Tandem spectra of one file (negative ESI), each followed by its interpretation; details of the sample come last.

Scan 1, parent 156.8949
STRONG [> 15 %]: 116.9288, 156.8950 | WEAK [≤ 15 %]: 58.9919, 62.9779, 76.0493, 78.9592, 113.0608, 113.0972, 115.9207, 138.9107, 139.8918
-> Reads as inorganic or metal-containing ion. Confidence 0.80. The spectrum may be mixed. Observed at 1468 s. Collision energy 40.

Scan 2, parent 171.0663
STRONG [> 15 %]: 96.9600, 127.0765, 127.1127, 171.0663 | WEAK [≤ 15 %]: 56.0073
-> Composition C8H11O4-; not identified further. The spectrum may be mixed. Observed at 1472 s. Collision energy 40.

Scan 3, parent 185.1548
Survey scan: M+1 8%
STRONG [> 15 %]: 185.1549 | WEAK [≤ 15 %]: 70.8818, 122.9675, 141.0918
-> C11H21O2-; most likely C11H22O2 as [M-H]-. No structure assigned. Confidence 0.72. Observed at 1470 s. Collision energy 40.
Peak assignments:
- 141.0918 C8H13O2- loss of C3H8
- 185.1549 C11H21O2- (precursor)

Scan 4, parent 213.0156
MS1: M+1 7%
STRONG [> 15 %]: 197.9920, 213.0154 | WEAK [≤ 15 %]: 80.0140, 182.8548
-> C7H5N2O6-; most likely C7H6N2O6 as [M-H]-. No structure assigned. Confidence 0.86. Observed at 1470 s. Collision energy 40.

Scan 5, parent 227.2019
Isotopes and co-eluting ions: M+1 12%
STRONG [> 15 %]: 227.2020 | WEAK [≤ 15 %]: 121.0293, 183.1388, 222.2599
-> C14H27O2-; most likely C14H28O2 as [M-H]-. No structure assigned. Observed at 1471 s. Collision energy 40.

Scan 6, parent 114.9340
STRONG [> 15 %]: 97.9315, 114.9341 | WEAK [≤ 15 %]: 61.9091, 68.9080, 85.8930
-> Reads as inorganic or metal-containing ion. Confidence 0.65. The spectrum may be mixed. Observed at 1472 s. Collision energy 40.

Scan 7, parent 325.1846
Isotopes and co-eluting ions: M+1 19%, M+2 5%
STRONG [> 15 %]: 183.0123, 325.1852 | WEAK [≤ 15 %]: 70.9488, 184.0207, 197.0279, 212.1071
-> Tentatively Dodecylbenzenesulfonic acid, CCCCCCCCCCCCc1ccc(S(=O)(=O)O)cc1 or a related isomer (C18H30O3S, [M-H]-). Confidence 0.53. Observed at 1470 s. Collision energy 40.
Peak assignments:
- 183.0123 C8H7O3S-
- 184.0207 C8H8O3S-•
- 197.0279 C9H9O3S-
- 325.1852 C18H29O3S- (precursor)
Chance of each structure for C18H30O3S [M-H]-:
- Dodecylbenzenesulfonic acid, CCCCCCCCCCCCc1ccc(S(=O)(=O)O)cc1 (53%)
- 4-dodecan-3-ylbenzenesulfonic acid, CCCCCCCCCC(CC)c1ccc(S(=O)(=O)O)cc1 (9%)
- something else (38%)

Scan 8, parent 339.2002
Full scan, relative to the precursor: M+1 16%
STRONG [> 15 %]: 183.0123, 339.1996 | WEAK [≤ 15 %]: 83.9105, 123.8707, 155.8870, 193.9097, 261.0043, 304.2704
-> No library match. Ranked ion formulas (unconfirmed): C19H31O3S- 0.09. Observed at 1471 s. Collision energy 40.

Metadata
Instrument: Thermo Q Exactive HF-X Orbitrap
Preparation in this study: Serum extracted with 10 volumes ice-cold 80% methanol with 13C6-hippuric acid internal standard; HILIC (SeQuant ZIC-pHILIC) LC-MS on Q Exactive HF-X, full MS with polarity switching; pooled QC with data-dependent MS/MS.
Sample metadata: run type: pooled QC; method: negative ion data-dependent MS/MS; material: Blood (serum); chromatography: HILIC; SeQuant ZIC- pHILIC (150 x 2.1mm,5um)
Title: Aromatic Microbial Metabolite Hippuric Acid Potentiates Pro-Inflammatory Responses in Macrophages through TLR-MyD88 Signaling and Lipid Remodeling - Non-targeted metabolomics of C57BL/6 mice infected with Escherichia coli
